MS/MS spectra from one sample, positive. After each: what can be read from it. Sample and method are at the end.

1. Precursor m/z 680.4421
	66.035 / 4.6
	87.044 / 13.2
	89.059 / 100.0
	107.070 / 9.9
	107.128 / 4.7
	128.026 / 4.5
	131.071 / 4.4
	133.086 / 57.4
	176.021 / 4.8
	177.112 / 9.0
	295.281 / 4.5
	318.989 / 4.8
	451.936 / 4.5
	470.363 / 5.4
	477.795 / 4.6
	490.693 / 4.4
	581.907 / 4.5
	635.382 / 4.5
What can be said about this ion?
[M+NH4]+ of C30H62O15; a weak lead is OCCOCCOCCOCCOCCOCCOCCCCOCCOCCOCCOCCOCCOCCOCCO or something close to it. Likely class: Organooxygen compounds. Estimated probability 0.51. Retention 439 s.
Peak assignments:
87.044 C4H7O2+
89.059 C4H9O2+
107.070 C4H11O3+
131.071 C6H11O3+
133.086 C6H13O3+
177.112 C8H17O4+
635.382 C28H59O15+ (C2H7N lost)
Possible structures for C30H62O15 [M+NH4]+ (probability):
CCOCCOCCOCCOCCOCCOCCOCCOCCOCCOCCOCCOCCOCCOCCO, p=30%
OCCOCCOCCOCCOCCOCCOCCCCOCCOCCOCCOCCOCCOCCOCCO, p=17%
something else, p=53%

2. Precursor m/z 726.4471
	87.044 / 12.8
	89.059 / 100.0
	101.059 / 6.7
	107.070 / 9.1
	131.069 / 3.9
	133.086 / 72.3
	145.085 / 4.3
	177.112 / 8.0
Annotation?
C31H68NO17+; most likely C31H64O17 as [M+NH4]+. No structure assigned. Estimated probability 0.81. Retention 441 s.
Peak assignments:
87.044 C4H7O2+
89.059 C4H9O2+
101.059 C5H9O2+
107.070 C4H11O3+
133.086 C6H13O3+
145.085 C7H13O3+
177.112 C8H17O4+
Possible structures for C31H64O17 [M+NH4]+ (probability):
OCCOCCOCCOCCOCCOCCOCCOCC(O)COCCOCCOCCOCCOCCOCCOCCO (in silico), p=7%
OCCOCCOCCOCCOCCOCCOCCOCCOCC(O)COCCOCCOCCOCCOCCOCCO (in silico), p=3%
something else, p=90%

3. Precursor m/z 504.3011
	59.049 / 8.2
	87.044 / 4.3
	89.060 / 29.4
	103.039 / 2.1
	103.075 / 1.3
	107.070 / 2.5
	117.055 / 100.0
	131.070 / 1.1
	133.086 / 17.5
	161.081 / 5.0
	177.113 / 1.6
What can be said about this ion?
Likely COC(=O)COCCOCCOCCOCCOCCOCCOCCOCCOCCO (C21H42O12, [M+NH4]+). Estimated probability 0.79. Retention 442 s.
Peak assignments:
59.049 C3H7O+
87.044 C4H7O2+
89.060 C4H9O2+
117.055 C5H9O3+
133.086 C6H13O3+
161.081 C7H13O4+
Possible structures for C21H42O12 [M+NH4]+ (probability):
COC(=O)COCCOCCOCCOCCOCCOCCOCCOCCOCCO, p=79%
something else, p=21%

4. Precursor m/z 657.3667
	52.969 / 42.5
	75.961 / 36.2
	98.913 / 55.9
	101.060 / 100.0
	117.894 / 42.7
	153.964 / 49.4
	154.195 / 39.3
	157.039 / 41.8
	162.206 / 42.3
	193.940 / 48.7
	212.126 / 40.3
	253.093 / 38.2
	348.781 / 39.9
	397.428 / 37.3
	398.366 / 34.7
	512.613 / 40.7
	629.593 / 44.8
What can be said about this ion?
Tentative composition C28H58NaO15+. This ion alone may not settle the call. Retention 447 s.

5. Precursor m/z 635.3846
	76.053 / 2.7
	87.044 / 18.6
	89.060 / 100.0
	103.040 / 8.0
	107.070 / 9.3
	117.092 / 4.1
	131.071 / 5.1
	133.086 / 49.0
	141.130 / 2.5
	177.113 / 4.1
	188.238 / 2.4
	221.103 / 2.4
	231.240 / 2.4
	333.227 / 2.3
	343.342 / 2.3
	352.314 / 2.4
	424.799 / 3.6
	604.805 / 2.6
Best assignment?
[M+H]+ of C28H58O15; best candidate, uncertain: HO-PEG14-OH, OCCOCCOCCOCCOCCOCCOCCOCCOCCOCCOCCOCCOCCOCCO. Likely class: Organooxygen compounds. Estimated probability 0.60. Retention 451 s.
Peak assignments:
87.044 C4H7O2+
89.060 C4H9O2+
103.040 C4H7O3+
107.070 C4H11O3+
117.092 C6H13O2+
131.071 C6H11O3+
133.086 C6H13O3+
177.113 C8H17O4+
Possible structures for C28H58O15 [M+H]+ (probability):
HO-PEG14-OH, OCCOCCOCCOCCOCCOCCOCCOCCOCCOCCOCCOCCOCCOCCO, p=60%
something else, p=40%

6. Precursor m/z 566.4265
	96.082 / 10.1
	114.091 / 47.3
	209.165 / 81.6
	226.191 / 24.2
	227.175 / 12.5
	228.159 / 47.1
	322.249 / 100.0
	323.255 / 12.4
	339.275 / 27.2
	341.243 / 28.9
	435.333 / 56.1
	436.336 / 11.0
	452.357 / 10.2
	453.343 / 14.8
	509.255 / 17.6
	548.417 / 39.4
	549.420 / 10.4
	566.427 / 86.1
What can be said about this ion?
Tentative composition C30H56N5O5+. Estimated probability 0.64. Retention 460 s.
Peak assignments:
114.091 C6H12NO+
209.165 C12H21N2O+
226.191 C12H24N3O+
227.175 C12H23N2O2+
228.159 C12H22NO3+
322.249 C18H32N3O2+
339.275 C18H35N4O2+
341.243 C18H33N2O4+
435.333 C24H43N4O3+
453.343 C24H45N4O4+
548.417 C30H54N5O4+ (H2O lost)
566.427 C30H56N5O5+ precursor
Possible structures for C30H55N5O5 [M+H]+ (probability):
O=C1CCCCCNC(=O)CCCCCNC(=O)CCCCCNC(=O)CCCCCNC(=O)CCCCCN1, p=11%
N#CCCCCCNC(=O)CCCCCNC(=O)CCCCCNC(=O)CCCCCNC(=O)CCCCCO (in silico), p=7%
something else, p=82%

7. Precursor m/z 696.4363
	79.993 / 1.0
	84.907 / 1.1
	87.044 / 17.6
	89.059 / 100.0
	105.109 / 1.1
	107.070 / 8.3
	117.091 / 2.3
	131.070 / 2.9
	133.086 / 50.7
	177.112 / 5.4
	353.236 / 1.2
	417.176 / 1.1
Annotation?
Likely HO-PEG15-OH, OCCOCCOCCOCCOCCOCCOCCOCCOCCOCCOCCOCCOCCOCCOCCO (C30H62O16, [M+NH4]+). Estimated probability 0.89. Retention 461 s.
Peak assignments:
87.044 C4H7O2+
89.059 C4H9O2+
107.070 C4H11O3+
133.086 C6H13O3+
177.112 C8H17O4+
Possible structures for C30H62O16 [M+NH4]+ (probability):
HO-PEG15-OH, OCCOCCOCCOCCOCCOCCOCCOCCOCCOCCOCCOCCOCCOCCOCCO, p=89%
something else, p=11%

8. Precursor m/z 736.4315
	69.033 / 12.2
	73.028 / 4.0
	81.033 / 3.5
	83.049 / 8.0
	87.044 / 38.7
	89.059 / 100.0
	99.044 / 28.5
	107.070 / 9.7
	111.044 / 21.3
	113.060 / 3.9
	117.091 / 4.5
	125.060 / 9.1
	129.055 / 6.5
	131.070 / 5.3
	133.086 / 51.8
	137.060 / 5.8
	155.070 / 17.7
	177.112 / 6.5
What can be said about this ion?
C32H66NO17+; most likely C32H62O17 as [M+NH4]+. No structure assigned. Estimated probability 0.88. Retention 463 s.
Peak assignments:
69.033 C4H5O+
83.049 C5H7O+
87.044 C4H7O2+
89.059 C4H9O2+
99.044 C5H7O2+
107.070 C4H11O3+
111.044 C6H7O2+
117.091 C6H13O2+
125.060 C7H9O2+
129.055 C6H9O3+
131.070 C6H11O3+
133.086 C6H13O3+
137.060 C8H9O2+
155.070 C8H11O3+
177.112 C8H17O4+
Possible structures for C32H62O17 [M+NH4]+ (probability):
OCCOCCOCCOCCOCCOCCOCCOC1COC2C(OCCOCCOCCOCCOCCOCCO)COC12 (in silico), p=12%
something else, p=88%

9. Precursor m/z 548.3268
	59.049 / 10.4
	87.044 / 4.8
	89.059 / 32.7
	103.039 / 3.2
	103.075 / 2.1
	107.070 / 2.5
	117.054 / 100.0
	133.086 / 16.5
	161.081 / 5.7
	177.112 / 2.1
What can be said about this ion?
Likely COC(=O)COCCOCCOCCOCCOCCOCCOCCOCCOCCOCCO (C23H46O13, [M+NH4]+). Estimated probability 0.73. Retention 465 s.
Peak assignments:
59.049 C3H7O+
87.044 C4H7O2+
89.059 C4H9O2+
117.054 C5H9O3+
133.086 C6H13O3+
161.081 C7H13O4+
Possible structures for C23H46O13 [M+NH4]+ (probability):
COC(=O)COCCOCCOCCOCCOCCOCCOCCOCCOCCOCCO, p=73%
O=C(O)CCOCCOCCOCCOCCOCCOCCOCCOCCOCCOCCO, p=4%
something else, p=23%

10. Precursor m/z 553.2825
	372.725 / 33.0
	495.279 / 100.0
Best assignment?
[M+Na]+ of C23H46O13; best candidate, uncertain: COC(=O)COCCOCCOCCOCCOCCOCCOCCOCCOCCOCCO. This ion alone may not settle the call. Estimated probability 0.69. Retention 465 s.
Peak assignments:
495.279 C23H43O11+ (H3NaO2 lost)

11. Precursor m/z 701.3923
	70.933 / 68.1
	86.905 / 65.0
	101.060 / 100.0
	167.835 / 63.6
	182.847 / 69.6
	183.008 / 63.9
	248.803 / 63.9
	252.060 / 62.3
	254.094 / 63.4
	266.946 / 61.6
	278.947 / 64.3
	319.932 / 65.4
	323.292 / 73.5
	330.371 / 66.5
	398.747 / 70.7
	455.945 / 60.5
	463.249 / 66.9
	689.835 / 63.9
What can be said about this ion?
Composition C30H62NaO16+; not identified further. This ion alone may not settle the call. Retention 466 s.

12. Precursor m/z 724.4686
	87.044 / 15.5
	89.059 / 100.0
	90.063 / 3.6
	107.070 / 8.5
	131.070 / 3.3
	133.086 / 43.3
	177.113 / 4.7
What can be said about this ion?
Tentative composition C32H70NO16+. Estimated probability 0.59. Retention 468 s.
Peak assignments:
87.044 C4H7O2+
89.059 C4H9O2+
107.070 C4H11O3+
133.086 C6H13O3+
177.113 C8H17O4+
Possible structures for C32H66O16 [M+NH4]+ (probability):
OCCOCCOCCOCCOCCOCCOCCOCCCCOCCOCCOCCOCCOCCOCCOCCO (in silico), p=11%
CCOCCOCCOCCOCCOCCOCCOCCOCCOCCOCCOCCOCCOCCOCCOCCO, p=4%
something else, p=85%

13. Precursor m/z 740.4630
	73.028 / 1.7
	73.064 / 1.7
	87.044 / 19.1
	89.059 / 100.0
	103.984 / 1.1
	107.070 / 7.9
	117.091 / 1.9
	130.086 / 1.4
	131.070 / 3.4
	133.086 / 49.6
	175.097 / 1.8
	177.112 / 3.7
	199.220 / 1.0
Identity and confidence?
Likely HO-PEG16-OH, OCCOCCOCCOCCOCCOCCOCCOCCOCCOCCOCCOCCOCCOCCOCCOCCO (C32H66O17, [M+NH4]+). Likely class: Organooxygen compounds. Estimated probability 0.84. Retention 472 s.
Peak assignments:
87.044 C4H7O2+
89.059 C4H9O2+
107.070 C4H11O3+
133.086 C6H13O3+
Possible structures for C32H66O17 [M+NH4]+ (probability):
HO-PEG16-OH, OCCOCCOCCOCCOCCOCCOCCOCCOCCOCCOCCOCCOCCOCCOCCOCCO, p=84%
something else, p=16%

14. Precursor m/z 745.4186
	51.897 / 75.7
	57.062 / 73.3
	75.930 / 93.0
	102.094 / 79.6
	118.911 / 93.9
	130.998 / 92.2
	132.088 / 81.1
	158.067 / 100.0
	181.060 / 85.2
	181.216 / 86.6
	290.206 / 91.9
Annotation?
Tentative composition C32H66NaO17+. This ion alone may not settle the call. Retention 474 s.

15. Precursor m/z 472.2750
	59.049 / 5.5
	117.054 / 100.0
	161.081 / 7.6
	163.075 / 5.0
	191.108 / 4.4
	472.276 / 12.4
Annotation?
C20H42NO11+; most likely C20H38O11 as [M+NH4]+. No structure assigned. Estimated probability 0.85. Retention 474 s.
Peak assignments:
59.049 C3H7O+
117.054 C5H9O3+
161.081 C7H13O4+
163.075 C10H11O2+
472.276 C20H42NO11+ precursor
Possible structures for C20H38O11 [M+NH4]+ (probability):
CCOC(=O)CCOCCOCCOCCOCCOCCOCCOCC(=O)OC, p=39%
COC(=O)CCOCCOCCOCCOCCOCCOCCOCCC(=O)OC, p=3%
something else, p=58%

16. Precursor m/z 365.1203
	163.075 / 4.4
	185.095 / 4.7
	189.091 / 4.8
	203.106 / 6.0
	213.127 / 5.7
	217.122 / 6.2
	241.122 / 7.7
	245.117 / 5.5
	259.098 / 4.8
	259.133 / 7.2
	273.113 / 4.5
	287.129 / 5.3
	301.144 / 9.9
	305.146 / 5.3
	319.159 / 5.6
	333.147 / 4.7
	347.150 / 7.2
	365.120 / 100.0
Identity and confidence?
Tentative composition C16H22NaO8+. This scan alone may not settle the call. Estimated probability 0.82. Retention 483 s.
Peak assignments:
163.075 C10H11O2+
185.095 C13H13O+
189.091 C12H13O2+
203.106 C13H15O2+
213.127 C15H17O+
217.122 C14H17O2+
245.117 C15H17O3+
365.120 C16H22NaO8+ precursor

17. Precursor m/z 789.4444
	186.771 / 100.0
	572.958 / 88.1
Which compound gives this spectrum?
Composition C34H70NaO18+; not identified further. This ion alone may not settle the call. Retention 491 s.

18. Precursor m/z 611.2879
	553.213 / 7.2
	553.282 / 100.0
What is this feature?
C25H48NaO15+; most likely C25H48O15 as [M+Na]+. No structure assigned. This ion alone may not settle the call. Estimated probability 0.85. Retention 497 s.
Peak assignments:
553.282 C23H46NaO13+ (C2H2O2 lost)

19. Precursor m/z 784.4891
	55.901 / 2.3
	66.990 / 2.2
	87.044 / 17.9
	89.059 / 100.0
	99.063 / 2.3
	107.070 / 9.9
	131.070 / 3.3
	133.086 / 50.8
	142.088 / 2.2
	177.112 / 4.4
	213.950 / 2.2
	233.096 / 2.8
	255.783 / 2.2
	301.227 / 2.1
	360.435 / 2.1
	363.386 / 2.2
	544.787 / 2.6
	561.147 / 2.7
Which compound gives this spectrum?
Likely HO-PEG17-OH, OCCOCCOCCOCCOCCOCCOCCOCCOCCOCCOCCOCCOCCOCCOCCOCCOCCO (C34H70O18, [M+NH4]+). Likely class: Organooxygen compounds. Estimated probability 0.86. Retention 498 s.
Peak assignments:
87.044 C4H7O2+
89.059 C4H9O2+
107.070 C4H11O3+
133.086 C6H13O3+
177.112 C8H17O4+
Possible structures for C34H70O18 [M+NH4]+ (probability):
HO-PEG17-OH, OCCOCCOCCOCCOCCOCCOCCOCCOCCOCCOCCOCCOCCOCCOCCOCCOCCO, p=86%
something else, p=14%

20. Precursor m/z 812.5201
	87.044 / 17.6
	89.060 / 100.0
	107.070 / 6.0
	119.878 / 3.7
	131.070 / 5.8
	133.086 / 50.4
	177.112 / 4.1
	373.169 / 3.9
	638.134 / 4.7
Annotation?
C36H78NO18+; most likely C36H74O18 as [M+NH4]+. No structure assigned. Estimated probability 0.89. Retention 499 s.
Peak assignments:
87.044 C4H7O2+
89.060 C4H9O2+
107.070 C4H11O3+
131.070 C6H11O3+
133.086 C6H13O3+
177.112 C8H17O4+
Possible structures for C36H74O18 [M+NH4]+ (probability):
CCC(COCCOCCOCCOCCOCCO)(COCCOCCOCCOCCOCCO)COCCOCCOCCOCCOCCO, p=30%
CCC(COCCOCCOCCOCCO)(COCCOCCOCCOCCO)COCCOCCOCCOCCOCCOCCOCCO (in silico), p=5%
CCC(CO)(COCCOCCOCCOCCOCCOCCOCCO)COCCOCCOCCOCCOCCOCCOCCOCCO (in silico), p=4%
something else, p=61%

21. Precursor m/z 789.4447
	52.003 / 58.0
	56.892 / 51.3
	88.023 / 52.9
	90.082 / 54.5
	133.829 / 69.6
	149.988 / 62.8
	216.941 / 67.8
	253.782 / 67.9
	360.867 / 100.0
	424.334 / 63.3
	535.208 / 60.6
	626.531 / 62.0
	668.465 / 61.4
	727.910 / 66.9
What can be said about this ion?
Composition C34H70NaO18+; not identified further. This ion alone may not settle the call. Retention 499 s.

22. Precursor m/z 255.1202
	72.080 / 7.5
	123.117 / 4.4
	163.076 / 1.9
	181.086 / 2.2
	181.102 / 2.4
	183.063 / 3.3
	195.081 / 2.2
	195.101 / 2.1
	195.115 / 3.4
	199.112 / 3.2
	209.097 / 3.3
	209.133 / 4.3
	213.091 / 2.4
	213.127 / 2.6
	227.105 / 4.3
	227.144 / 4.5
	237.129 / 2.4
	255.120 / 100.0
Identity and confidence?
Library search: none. No confident formula. Fragments with one fitting formula: 123.117 C9H15+, 72.080 C4H10N+. Retention 503 s.

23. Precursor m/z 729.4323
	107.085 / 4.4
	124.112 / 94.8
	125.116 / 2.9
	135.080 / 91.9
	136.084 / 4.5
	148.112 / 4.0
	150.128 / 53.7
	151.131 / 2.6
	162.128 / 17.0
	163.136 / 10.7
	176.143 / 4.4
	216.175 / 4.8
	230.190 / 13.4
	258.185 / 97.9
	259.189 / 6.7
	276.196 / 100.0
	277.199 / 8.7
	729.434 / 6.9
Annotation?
Tentative composition C40H61N2O10+. Estimated probability 0.56. Retention 505 s.
Peak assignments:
107.085 C8H11+
124.112 C8H14N+
135.080 C9H11O+
150.128 C10H16N+
162.128 C11H16N+
163.136 C11H17N+•
176.143 C12H18N+
216.175 C15H22N+
230.190 C16H24N+
258.185 C17H24NO+
276.196 C17H26NO2+
729.434 C40H61N2O10+ precursor

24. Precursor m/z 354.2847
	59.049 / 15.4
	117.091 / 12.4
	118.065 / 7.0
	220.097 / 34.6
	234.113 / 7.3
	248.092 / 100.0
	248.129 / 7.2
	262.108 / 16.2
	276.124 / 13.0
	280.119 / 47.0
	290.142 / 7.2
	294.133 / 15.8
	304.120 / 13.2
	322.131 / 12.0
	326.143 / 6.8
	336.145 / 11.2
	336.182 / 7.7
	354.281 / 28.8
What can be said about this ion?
C17H40NO6+; most likely C17H36O6 as [M+NH4]+. No structure assigned. Some main peaks are unassigned, so the spectrum may be mixed. Retention 507 s.

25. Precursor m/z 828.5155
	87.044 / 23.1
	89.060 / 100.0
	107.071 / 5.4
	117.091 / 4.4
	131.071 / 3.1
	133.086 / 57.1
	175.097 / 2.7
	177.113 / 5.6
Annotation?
Likely OCCOCCOCCOCCOCCOCCOCCOCCOCCOCCOCCOCCOCCOCCOCCOCCOCCOCCO (C36H74O19, [M+NH4]+). Likely class: Organooxygen compounds. Estimated probability 0.70. Retention 509 s.
Peak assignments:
87.044 C4H7O2+
89.060 C4H9O2+
107.071 C4H11O3+
117.091 C6H13O2+
133.086 C6H13O3+
177.113 C8H17O4+
Possible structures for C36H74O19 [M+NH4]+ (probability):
OCCOCCOCCOCCOCCOCCOCCOCCOCCOCCOCCOCCOCCOCCOCCOCCOCCOCCO, p=70%
something else, p=30%

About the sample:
Source given for the study: environmental samples
Acquired on: Q Exactive
Study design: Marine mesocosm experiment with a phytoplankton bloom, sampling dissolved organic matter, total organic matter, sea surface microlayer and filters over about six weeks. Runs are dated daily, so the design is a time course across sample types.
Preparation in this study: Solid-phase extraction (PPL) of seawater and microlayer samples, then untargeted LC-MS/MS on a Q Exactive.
Extract: solid-phase extraction (PPL)
Setting: seaspray mesocosm
Material: total organic matter
Data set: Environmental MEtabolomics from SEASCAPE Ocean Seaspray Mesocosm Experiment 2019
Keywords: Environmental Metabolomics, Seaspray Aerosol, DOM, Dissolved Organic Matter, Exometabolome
